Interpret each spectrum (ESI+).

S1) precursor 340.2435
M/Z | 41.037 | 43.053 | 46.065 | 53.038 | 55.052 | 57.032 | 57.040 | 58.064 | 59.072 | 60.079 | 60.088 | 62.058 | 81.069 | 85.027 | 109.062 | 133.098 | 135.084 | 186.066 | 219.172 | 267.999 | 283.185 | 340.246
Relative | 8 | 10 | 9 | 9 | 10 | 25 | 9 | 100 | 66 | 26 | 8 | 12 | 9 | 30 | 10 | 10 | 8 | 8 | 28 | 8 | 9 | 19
ann | C3H5+ | C3H7+ | C2H8N+ | C4H5+ | - | C3H5O+ | - | C3H8N+ | - | C3H10N+ | - | C2H8NO+ | C6H9+ | C4H5O2+ | - | - | - | - | C15H23O+ | - | - | C19H34NO4+ (precursor)
Call: Ion formula probably C19H34NO4+. This scan alone may not settle the call. Retention 9.9 min. CE 20.

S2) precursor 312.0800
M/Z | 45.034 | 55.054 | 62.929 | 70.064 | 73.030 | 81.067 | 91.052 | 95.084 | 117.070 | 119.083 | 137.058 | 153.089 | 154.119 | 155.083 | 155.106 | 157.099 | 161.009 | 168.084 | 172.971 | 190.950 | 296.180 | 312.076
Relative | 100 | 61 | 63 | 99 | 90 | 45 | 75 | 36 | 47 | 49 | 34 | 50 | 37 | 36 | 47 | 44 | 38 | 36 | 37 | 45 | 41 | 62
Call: Low-mass fragments fit 73.030 C3H5O2+, 70.064 C4H8N+, 55.054 C4H7+, 45.034 C2H5O+. Commonly read as 70.064 (proline immonium), though other structures fit. Candidate ion formulas, none certain: C15H15NNaO5+, score 0.14. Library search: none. Retention 9.9 min. CE 20.

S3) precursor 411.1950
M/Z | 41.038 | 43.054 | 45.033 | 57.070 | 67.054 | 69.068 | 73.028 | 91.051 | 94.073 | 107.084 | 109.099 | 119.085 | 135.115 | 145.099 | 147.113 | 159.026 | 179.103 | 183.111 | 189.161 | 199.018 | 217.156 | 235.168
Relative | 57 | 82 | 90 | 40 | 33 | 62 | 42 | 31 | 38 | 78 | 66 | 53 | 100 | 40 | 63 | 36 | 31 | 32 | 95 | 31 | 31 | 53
ann | C3H5+ | C3H7+ | C2H5O+ | C4H9+ | C5H7+ | C5H9+ | C3H5O2+ | - | - | C8H11+ | C8H13+ | C9H11+ | C10H15+ | C11H13+ | - | C6H7O5+ | - | - | C14H21+ | - | C15H21O+ | C15H23O2+
Call: Ion formula probably C21H31O8+. This scan alone may not settle the call. Retention 9.9 min. CE 20.

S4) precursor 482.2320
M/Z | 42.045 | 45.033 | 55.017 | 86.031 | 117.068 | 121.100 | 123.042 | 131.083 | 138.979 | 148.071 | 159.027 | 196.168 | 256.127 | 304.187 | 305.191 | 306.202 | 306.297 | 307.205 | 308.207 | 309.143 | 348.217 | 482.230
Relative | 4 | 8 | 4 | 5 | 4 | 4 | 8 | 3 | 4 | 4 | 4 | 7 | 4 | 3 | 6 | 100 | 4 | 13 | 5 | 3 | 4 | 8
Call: Losses from the precursor: C6H8O6 to 306.202. Low-mass fragments fit 45.033 C2H5O+. No formula scored well. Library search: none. Retention 9.9 min. CE 20.

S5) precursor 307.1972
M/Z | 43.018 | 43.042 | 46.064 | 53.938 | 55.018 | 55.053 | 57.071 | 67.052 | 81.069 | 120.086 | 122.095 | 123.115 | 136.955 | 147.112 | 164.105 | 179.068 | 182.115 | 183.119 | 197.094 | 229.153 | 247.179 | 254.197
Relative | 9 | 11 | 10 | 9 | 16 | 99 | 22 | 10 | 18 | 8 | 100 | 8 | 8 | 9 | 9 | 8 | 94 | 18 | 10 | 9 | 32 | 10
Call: Losses from the precursor: C2H4O2 to 247.179. Low-mass fragments fit 57.071 C4H9+, 55.053 C4H7+, 55.018 C3H3O+, 46.064 C2H8N+, 43.018 C2H3O+. Candidate ion formulas, none certain: C17H27N2O3+, score 0.19. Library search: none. Retention 9.9 min. CE 20.

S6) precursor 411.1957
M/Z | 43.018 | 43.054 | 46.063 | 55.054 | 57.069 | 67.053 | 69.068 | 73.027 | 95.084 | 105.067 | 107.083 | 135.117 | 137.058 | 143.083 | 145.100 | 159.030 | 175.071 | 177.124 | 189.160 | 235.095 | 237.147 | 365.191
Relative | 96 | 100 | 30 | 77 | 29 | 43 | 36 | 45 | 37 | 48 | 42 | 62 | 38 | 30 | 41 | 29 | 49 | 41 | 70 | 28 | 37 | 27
ann | C2H3O+ | C3H7+ | - | C4H7+ | C4H9+ | C5H7+ | C5H9+ | C3H5O2+ | C7H11+ | C8H9+ | - | C10H15+ | C8H9O2+ | - | C11H13+ | C6H7O5+ | - | - | - | C13H15O4+ | C14H21O3+ | C20H29O6+ (CH2O2 lost)
Call: Ion formula probably C21H31O8+. This scan alone may not settle the call. Retention 9.9 min. CE 20.

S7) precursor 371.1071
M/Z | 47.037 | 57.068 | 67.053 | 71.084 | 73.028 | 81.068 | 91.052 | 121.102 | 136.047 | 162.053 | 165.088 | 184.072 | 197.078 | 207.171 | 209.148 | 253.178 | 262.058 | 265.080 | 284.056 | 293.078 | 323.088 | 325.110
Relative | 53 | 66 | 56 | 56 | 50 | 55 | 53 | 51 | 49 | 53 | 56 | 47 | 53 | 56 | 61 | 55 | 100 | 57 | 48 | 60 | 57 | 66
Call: Low-mass fragments fit 121.102 C9H13+, 73.028 C3H5O2+, 71.084 C5H11+, 57.068 C4H9+. No formula scored well. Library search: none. Retention 9.9 min. CE 20.

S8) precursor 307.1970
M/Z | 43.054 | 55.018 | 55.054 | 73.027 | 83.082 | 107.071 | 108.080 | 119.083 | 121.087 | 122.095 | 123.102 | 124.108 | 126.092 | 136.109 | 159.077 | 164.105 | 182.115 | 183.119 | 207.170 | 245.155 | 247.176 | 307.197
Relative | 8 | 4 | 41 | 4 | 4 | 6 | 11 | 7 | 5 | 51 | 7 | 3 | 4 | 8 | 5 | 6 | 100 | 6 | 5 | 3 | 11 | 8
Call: Losses from the precursor: C2H4O2 to 247.176. Low-mass fragments fit 55.054 C4H7+, 43.054 C3H7+. Candidate ion formulas, none certain: C17H27N2O3+, score 0.12. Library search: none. Retention 9.9 min. CE 20.

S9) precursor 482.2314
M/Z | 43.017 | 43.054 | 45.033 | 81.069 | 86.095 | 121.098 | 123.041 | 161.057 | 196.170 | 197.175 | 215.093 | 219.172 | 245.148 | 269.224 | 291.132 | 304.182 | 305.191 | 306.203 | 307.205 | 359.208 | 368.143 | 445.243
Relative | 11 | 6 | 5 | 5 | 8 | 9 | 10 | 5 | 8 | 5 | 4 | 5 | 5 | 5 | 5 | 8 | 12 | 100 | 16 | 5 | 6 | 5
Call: Losses from the precursor: C6H8O6 to 306.203. Low-mass fragments fit 86.095 C5H12N+, 43.054 C3H7+, 43.017 C2H3O+. Candidate ion formulas, none certain: C22H37NNaO9+, score 0.13. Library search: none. Retention 10.0 min. CE 20.

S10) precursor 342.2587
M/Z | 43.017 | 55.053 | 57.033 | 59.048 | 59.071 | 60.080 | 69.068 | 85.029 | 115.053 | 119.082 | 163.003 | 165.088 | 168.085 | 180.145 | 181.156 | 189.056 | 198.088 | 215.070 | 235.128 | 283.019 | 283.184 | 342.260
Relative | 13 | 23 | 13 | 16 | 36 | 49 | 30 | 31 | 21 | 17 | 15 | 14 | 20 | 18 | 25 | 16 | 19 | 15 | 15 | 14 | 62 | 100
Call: Ion formula probably C19H36NO4+. This scan alone may not settle the call. Retention 10.0 min. CE 20.

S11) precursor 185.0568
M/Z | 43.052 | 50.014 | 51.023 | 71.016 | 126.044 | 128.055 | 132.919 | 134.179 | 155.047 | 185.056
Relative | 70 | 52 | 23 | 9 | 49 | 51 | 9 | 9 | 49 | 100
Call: Losses from the precursor: CH2O to 155.047. Low-mass fragments fit 51.023 C4H3+, 43.052 C3H7+. No formula scored well. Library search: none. Retention 10.0 min. CE 20.

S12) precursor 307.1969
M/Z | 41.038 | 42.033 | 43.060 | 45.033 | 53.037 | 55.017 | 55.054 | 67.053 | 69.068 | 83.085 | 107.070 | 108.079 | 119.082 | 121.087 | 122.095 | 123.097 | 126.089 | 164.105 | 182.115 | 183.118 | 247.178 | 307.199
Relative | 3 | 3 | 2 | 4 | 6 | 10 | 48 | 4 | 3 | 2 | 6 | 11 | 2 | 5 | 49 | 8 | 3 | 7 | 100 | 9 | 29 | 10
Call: Losses from the precursor: C2H4O2 to 247.178. Low-mass fragments fit 55.054 C4H7+, 55.017 C3H3O+. Candidate ion formulas, none certain: C17H27N2O3+, score 0.17. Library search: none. Retention 10.0 min. CE 20.

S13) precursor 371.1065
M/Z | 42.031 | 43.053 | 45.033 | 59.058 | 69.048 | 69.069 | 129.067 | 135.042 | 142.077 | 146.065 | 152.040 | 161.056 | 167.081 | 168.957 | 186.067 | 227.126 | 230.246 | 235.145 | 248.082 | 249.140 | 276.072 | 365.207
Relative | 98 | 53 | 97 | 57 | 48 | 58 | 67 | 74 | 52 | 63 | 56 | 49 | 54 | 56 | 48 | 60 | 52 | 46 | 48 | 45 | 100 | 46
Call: Ion formula probably C20H19O7+. This ion alone may not settle the call. Much of the strong signal is not assigned to this ion. Retention 10.0 min. CE 20.

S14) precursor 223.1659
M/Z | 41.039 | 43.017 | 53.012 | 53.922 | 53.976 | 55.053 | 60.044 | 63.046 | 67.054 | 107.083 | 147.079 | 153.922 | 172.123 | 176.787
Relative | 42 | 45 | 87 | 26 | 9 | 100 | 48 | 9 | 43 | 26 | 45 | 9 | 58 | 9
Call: Low-mass fragments fit 60.044 C2H6NO+, 55.053 C4H7+, 43.017 C2H3O+, 41.039 C3H5+. No formula scored well. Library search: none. Retention 10.0 min. CE 20.

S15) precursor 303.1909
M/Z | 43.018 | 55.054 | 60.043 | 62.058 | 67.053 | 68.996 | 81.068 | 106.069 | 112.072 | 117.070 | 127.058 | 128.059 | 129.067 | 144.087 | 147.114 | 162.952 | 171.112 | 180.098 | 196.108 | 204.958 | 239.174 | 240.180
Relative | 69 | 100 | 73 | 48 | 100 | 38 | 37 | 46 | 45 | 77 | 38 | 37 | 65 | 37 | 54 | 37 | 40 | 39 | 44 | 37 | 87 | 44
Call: The ion is C19H27O3+. This scan alone may not settle the call. Much of the strong signal is not assigned to this ion. Retention 10.0 min. CE 20.

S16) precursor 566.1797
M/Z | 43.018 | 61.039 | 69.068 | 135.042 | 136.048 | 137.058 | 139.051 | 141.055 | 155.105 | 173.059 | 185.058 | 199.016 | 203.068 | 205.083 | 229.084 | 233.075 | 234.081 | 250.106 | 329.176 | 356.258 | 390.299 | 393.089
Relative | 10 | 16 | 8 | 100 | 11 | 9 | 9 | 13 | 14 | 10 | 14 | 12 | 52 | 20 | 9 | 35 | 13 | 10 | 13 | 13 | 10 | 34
ann | C2H3O+ | - | C5H9+ | C8H7O2+ | - | C8H9O2+ | - | C7H9O3+ | C9H15O2+ | C11H9O2+ | C12H9O2+ | - | C12H11O3+ | C12H13O3+ | C14H13O3+ | - | - | C13H16NO4+ | - | - | - | -
Call: Ion formula probably C26H32NO13+. This ion alone may not settle the call. Retention 10.0 min. CE 20.

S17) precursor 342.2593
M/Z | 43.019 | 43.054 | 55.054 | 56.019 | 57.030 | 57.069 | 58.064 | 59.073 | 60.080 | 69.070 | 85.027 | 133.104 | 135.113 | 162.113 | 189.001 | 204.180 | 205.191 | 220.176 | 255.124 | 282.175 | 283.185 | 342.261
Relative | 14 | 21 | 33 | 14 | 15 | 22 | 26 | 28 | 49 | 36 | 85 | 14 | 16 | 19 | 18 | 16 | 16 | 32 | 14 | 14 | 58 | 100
ann | C2H3O+ | C3H7+ | C4H7+ | - | - | C4H9+ | C3H8N+ | - | C3H10N+ | C5H9+ | C4H5O2+ | - | - | C7H16NO3+ | - | - | - | - | - | - | - | C19H36NO4+ (precursor)
Call: Ion formula probably C19H36NO4+. Class: Fatty Acyls. Retention 10.0 min. CE 20.

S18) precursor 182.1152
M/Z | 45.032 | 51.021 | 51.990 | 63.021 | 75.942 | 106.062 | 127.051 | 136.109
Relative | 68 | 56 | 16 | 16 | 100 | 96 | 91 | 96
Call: Losses from the precursor: CH2O2 to 136.109. Low-mass fragments fit 45.032 C2H5O+. No formula scored well. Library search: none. Retention 10.0 min. CE 20.

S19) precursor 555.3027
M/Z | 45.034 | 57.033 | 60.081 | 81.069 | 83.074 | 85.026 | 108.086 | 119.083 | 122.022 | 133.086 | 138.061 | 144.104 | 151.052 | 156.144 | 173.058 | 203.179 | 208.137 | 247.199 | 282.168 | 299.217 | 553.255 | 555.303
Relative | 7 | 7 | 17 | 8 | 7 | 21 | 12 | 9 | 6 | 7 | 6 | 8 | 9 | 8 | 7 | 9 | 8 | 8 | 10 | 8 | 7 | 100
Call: Low-mass fragments fit 60.081 C3H10N+, 57.033 C3H5O+, 45.034 C2H5O+. No formula scored well. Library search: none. Retention 10.0 min. CE 20.

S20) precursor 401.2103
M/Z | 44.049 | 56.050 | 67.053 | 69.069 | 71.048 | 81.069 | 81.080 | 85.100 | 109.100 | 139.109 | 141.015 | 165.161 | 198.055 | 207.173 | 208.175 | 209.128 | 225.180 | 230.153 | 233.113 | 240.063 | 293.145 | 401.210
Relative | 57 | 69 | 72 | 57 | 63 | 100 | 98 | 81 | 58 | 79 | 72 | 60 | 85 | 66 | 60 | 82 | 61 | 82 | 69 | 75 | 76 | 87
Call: Losses from the precursor: C6H8O6 to 225.180. Low-mass fragments fit 85.100 C6H13+, 69.069 C5H9+, 56.050 C3H6N+, 44.049 C2H6N+. No formula scored well. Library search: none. Retention 10.0 min. CE 20.

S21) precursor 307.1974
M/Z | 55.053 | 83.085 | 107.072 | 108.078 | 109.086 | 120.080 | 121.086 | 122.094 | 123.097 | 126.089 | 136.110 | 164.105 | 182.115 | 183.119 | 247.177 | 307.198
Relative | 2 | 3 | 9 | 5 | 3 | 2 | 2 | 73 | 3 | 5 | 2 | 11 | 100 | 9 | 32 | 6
ann | - | - | - | C7H10N+ | - | - | - | C8H12N+ | - | - | - | C10H14NO+ | C10H16NO2+ | - | C15H23N2O+ (C2H4O2 lost) | C17H27N2O3+ (precursor)
Call: Ion formula probably C17H27N2O3+. Retention 10.0 min. CE 20.

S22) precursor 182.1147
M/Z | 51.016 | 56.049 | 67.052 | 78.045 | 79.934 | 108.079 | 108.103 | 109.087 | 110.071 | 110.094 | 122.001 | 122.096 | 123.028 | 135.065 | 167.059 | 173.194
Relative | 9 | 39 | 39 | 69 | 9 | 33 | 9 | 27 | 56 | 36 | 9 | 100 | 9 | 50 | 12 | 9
ann | - | C3H6N+ | - | - | - | C7H10N+ (C3H6O2 lost) | - | - | - | - | - | C8H12N+ (C2H4O2 lost) | - | - | - | -
Call: The ion is C10H16NO2+. This scan alone may not settle the call. Retention 10.0 min. CE 20.
Chance of each structure for C10H15NO2 [M+H]+: Etilefrine, CCNCC(O)c1cccc(O)c1 0.23; Oxilofrine, CNC(C)C(O)c1ccc(O)cc1 0.06; spiro[1-azabicyclo[2.2.2]octane-3,5'-oxolane]-2'-one, O=C1CCC2(CN3CCC2CC3)O1 0.05; something else 0.66

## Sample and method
Organism or sample type: Homo sapiens
Instrument: Bruker TIMS tof MS
Study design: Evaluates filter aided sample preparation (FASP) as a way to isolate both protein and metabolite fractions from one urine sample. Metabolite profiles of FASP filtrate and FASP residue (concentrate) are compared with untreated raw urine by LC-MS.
Extract: untreated raw urine
Material: urine
Sample: sample source: Urine; chromatography: Reversed phase; Bruker Intensity Solo 1.8 C18-2 (2.1 × 100 mm 1.8 μm 90 Å)
Dataset: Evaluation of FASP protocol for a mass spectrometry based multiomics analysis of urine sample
